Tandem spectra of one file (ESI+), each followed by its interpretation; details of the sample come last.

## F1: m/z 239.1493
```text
85.062 = 8
89.059 = 100 [C4H9O2+ (*CCOCCO)]
121.102 = 9
123.123 = 7
131.975 = 12
133.083 = 21
136.065 = 7
146.060 = 9
171.033 = 9
174.056 = 11
185.025 = 7
205.044 = 16
207.906 = 6
215.993 = 9
216.028 = 9
217.866 = 7
219.068 = 10
220.207 = 11
227.956 = 6
233.990 = 7
234.057 = 11
239.147 = 22 [precursor]
```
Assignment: [M+H]+ of C10H22O6, probably pentaethylene glycol, OCCOCCOCCOCCOCCO. Likely class: Organooxygen compounds. A better scan would help confirm this. Estimated probability 0.81. Retention 1.4 min.
Ranked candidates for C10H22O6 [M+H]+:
- pentaethylene glycol, OCCOCCOCCOCCOCCO (0.81)
- other (0.19)

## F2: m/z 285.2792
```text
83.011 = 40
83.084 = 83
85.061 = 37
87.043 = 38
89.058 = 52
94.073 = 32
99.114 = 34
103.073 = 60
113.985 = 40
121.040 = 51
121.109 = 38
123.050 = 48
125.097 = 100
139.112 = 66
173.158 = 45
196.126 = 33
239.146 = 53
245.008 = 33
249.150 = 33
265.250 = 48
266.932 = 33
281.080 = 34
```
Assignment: Low-mass fragments fit 87.043 C4H7O2+. Formula: undetermined. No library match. Retention 1.2 min.

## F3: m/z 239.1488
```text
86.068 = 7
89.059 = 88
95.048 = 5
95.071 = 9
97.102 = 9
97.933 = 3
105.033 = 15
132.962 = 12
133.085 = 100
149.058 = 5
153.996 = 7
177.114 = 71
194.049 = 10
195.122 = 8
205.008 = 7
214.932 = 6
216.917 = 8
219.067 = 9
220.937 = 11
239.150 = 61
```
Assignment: Low-mass fragments fit 133.085 C6H13O3+, 89.059 C4H9O2+. Formula: undetermined. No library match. Retention 1.9 min.

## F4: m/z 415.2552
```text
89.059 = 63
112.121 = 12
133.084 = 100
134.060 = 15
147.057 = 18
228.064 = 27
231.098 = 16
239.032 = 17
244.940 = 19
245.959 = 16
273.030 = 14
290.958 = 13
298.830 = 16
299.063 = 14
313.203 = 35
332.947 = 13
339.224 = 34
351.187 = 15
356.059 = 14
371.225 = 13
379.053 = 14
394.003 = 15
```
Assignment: Ion formula probably C18H39O10+. A better scan would help confirm this. Much of the strong signal is not assigned to this ion. Retention 1.9 min.

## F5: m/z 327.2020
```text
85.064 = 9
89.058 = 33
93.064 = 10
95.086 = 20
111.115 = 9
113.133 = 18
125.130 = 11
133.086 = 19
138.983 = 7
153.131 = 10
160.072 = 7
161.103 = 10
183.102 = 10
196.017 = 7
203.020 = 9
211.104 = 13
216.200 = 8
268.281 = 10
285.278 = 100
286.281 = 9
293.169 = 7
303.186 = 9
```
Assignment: Ion formula probably C14H31O8+. A better scan would help confirm this. Much of the strong signal is not assigned to this ion. Retention 1.7 min.

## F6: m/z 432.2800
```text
84.079 = 8
88.045 = 9
89.059 = 84 [C4H9O2+]
97.099 = 9
131.004 = 9
133.085 = 100 [C6H13O3+]
134.089 = 20
177.114 = 36 [C11H15NO+•]
186.090 = 8 [C12H12NO+]
203.057 = 8
219.122 = 9 [C10H19O5+]
221.979 = 12
235.248 = 8
251.079 = 8
283.120 = 10
301.822 = 8
369.185 = 10
371.232 = 13
398.098 = 9
415.253 = 86 [C18H39O10+ (NH3 lost)]
415.314 = 8
416.263 = 18
```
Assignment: Ion formula probably C18H42NO10+. Estimated probability 0.64. Retention 2.1 min.

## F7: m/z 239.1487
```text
81.069 = 2
89.059 = 100 [C4H9O2+ (*CCOCCO)]
90.061 = 4
107.071 = 9
133.086 = 52 [C6H13O3+ (*CCOCCOCCO)]
134.093 = 5
151.095 = 7
177.112 = 18
195.121 = 6 [C8H19O5+ (C2H4O lost)]
221.085 = 2
239.147 = 33 [precursor]
```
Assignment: [M+H]+ of C10H22O6, probably pentaethylene glycol, OCCOCCOCCOCCOCCO. Likely class: Organooxygen compounds. A better scan would help confirm this. Estimated probability 0.86. Retention 2.1 min.
Ranked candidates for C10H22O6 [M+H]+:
- pentaethylene glycol, OCCOCCOCCOCCOCCO (0.86)
- other (0.14)

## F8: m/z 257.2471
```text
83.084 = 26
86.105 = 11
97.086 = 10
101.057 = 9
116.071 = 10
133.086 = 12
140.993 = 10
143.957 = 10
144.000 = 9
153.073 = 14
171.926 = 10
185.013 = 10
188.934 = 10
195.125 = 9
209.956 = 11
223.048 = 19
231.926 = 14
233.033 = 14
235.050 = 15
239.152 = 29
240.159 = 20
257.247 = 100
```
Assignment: Ion formula probably C16H33O2+. Much of the strong signal is not assigned to this ion. Retention 1.2 min.

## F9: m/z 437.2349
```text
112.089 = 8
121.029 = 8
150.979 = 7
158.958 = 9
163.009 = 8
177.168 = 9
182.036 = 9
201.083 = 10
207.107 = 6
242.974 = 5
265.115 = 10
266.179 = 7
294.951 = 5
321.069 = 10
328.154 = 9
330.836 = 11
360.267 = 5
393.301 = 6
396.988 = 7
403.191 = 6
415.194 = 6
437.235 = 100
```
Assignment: Ion formula probably C18H38NaO10+. Another ion of the same compound would help confirm this. Retention 1.3 min.

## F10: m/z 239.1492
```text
84.938 = 2
84.958 = 2
89.059 = 100 [C4H9O2+ (*CCOCCO)]
107.068 = 7
117.087 = 3
133.048 = 4
133.086 = 66 [C6H13O3+ (*CCOCCOCCO)]
134.088 = 13
135.101 = 4
151.095 = 4 [C6H15O4+ (*OCCOCCOCCO)]
177.108 = 7
195.119 = 5
239.148 = 19 [precursor]
```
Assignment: [M+H]+ of C10H22O6, probably pentaethylene glycol, OCCOCCOCCOCCOCCO. Likely class: Organooxygen compounds. A better scan would help confirm this. Estimated probability 0.79. Retention 2.1 min.
Ranked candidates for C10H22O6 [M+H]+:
- pentaethylene glycol, OCCOCCOCCOCCOCCO (0.79)
- other (0.21)

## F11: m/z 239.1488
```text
89.059 = 100 [C4H9O2+ (*CCOCCO)]
90.063 = 5
107.070 = 3
119.953 = 3
133.087 = 54
134.090 = 3
170.094 = 3
170.965 = 3
177.111 = 15 [C8H17O4+ (*CCOCCOCCOCCO)]
179.094 = 3
190.044 = 2
195.119 = 6
205.945 = 3
214.927 = 3
222.105 = 3
239.150 = 50 [precursor]
```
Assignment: [M+H]+ of C10H22O6, probably pentaethylene glycol, OCCOCCOCCOCCOCCO. Likely class: Organooxygen compounds. A better scan would help confirm this. Estimated probability 0.86. Retention 2.1 min.
Ranked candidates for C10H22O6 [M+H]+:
- pentaethylene glycol, OCCOCCOCCOCCOCCO (0.86)
- other (0.14)

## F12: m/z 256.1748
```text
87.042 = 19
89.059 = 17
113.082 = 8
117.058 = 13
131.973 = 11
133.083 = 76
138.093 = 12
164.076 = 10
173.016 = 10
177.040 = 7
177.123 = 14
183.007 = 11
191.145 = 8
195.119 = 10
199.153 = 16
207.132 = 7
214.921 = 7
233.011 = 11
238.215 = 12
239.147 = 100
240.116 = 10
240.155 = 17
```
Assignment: Ion formula probably C10H26NO6+. Another ion of the same compound would help confirm this. Much of the strong signal is not assigned to this ion. Retention 2.1 min.

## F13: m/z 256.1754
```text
82.071 = 3
85.097 = 3
89.059 = 51 [C4H9O2+ (C6H17NO4 lost)]
97.103 = 3
103.039 = 4
107.070 = 4 [C4H11O3+ (C6H15NO3 lost)]
113.056 = 4
125.887 = 5
133.084 = 69 [C6H13O3+ (C4H13NO3 lost)]
135.088 = 3
144.079 = 3
145.974 = 4
152.102 = 4
170.964 = 4
177.113 = 14
195.118 = 7
214.257 = 5
221.140 = 3
231.938 = 3
238.148 = 4
239.149 = 100
240.155 = 6
```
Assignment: Composition C10H26NO6+; not identified further. Another ion of the same compound would help confirm this. Estimated probability 0.98. Retention 2.1 min.

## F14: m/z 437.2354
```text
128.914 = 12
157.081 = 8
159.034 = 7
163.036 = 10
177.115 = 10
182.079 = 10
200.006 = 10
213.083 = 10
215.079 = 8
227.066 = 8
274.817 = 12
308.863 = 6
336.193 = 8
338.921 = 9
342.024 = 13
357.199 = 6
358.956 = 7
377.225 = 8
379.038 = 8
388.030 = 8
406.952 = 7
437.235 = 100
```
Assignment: Ion formula probably C18H38NaO10+. Another ion of the same compound would help confirm this. Retention 1.3 min.

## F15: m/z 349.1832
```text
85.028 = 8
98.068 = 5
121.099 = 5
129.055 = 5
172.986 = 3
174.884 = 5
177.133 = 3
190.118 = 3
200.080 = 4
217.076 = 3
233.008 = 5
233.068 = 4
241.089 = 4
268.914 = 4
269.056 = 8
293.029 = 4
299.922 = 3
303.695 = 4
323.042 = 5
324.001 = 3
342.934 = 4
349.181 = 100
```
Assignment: Ion formula probably C14H30NaO8+. Another ion of the same compound would help confirm this. Retention 1.7 min.

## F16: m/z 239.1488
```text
89.059 = 100 [C4H9O2+ (*CCOCCO)]
90.061 = 2
90.947 = 3
106.966 = 2
107.069 = 2
133.085 = 54 [C6H13O3+ (*CCOCCOCCO)]
151.095 = 6 [C6H15O4+ (*OCCOCCOCCO)]
176.990 = 3
177.110 = 17
196.122 = 4
239.150 = 27 [precursor]
```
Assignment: [M+H]+ of C10H22O6, probably pentaethylene glycol, OCCOCCOCCOCCOCCO. Likely class: Organooxygen compounds. A better scan would help confirm this. Estimated probability 0.86. Retention 2.1 min.
Ranked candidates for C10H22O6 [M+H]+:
- pentaethylene glycol, OCCOCCOCCOCCOCCO (0.86)
- other (0.14)

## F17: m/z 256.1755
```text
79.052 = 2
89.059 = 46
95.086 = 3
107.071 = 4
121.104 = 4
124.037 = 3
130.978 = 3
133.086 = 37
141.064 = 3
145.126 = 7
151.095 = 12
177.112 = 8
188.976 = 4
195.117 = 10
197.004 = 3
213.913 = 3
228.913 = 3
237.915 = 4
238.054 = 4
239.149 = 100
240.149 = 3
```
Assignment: Composition C10H26NO6+; not identified further. Another ion of the same compound would help confirm this. Retention 2.1 min.

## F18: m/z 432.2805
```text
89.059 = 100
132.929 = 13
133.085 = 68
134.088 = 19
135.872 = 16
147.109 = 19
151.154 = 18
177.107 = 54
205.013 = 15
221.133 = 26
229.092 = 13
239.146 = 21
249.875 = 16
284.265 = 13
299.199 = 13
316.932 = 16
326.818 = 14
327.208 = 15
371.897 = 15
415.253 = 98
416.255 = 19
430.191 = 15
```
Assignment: Ion formula probably C18H42NO10+. Retention 2.1 min.

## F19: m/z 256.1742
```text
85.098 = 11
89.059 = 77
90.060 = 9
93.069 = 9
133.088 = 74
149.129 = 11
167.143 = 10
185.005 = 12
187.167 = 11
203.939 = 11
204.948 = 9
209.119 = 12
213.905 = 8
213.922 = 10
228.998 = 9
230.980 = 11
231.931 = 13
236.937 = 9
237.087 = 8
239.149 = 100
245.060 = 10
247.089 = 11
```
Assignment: Ion formula probably C10H26NO6+. Another ion of the same compound would help confirm this. Retention 1.8 min.

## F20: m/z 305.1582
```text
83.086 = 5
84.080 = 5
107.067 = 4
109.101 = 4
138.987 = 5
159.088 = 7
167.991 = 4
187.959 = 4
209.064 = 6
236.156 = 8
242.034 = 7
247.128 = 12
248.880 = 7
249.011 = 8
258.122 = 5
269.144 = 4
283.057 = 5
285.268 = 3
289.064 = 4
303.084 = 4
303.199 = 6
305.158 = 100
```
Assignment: Low-mass fragments fit 109.101 C8H13+, 84.080 C5H10N+. Formula: undetermined. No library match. Retention 1.1 min.

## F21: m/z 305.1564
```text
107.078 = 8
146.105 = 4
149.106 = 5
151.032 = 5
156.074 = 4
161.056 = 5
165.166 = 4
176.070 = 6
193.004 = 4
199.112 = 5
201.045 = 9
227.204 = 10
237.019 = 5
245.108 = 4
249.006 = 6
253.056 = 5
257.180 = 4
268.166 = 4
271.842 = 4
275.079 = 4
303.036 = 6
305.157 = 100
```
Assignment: Ion formula probably C12H26NaO7+. Another ion of the same compound would help confirm this. Retention 1.2 min.

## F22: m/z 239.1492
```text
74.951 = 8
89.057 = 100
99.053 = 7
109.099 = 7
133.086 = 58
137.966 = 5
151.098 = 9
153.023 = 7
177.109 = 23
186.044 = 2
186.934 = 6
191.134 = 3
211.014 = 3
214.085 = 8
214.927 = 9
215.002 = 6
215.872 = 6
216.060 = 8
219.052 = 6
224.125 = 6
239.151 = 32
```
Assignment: Composition C10H23O6+; not identified further. A better scan would help confirm this. Much of the strong signal is not assigned to this ion. Retention 1.9 min.

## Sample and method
Source: Homo sapiens
MS platform: maXis
Material: feces (swab extract)
Extract: 90% ethanol-water
Study: AMG Veg 500 09222016
MassIVE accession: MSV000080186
